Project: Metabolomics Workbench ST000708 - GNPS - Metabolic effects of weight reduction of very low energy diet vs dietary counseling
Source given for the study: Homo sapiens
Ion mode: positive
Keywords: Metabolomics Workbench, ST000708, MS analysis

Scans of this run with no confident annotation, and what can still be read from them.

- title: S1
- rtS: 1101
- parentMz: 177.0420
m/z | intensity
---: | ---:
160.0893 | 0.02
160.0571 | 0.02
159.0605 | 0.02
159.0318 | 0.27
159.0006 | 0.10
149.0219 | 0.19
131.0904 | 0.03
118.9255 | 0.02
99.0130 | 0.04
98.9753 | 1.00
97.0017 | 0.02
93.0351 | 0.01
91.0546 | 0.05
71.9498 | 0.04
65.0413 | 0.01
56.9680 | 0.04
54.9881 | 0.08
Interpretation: Reads as metal adduct ion. (p = 0.84)

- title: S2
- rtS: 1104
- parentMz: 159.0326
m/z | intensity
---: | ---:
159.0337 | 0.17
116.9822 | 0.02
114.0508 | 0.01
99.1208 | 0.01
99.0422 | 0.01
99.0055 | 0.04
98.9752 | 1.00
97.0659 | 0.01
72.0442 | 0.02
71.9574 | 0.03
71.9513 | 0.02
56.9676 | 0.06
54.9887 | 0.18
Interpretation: Reads as inorganic or metal-containing ion. (p = 0.80)

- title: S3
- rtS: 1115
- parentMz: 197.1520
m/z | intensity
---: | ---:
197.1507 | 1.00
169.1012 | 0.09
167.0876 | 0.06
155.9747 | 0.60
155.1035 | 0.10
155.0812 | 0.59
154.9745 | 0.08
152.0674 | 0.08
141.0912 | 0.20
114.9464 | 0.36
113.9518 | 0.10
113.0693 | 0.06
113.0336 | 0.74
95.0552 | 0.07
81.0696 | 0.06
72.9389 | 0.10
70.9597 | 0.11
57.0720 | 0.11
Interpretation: By mass alone: 81.0696 C6H9+. No formula scored well. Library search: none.

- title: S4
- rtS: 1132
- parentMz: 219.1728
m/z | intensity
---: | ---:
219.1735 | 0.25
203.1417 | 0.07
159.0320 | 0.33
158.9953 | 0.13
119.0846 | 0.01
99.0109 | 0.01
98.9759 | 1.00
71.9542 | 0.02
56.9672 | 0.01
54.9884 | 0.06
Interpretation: Ion formula probably C15H23O+. The call may need more than this one scan. Much of the strong signal is not assigned to this ion.
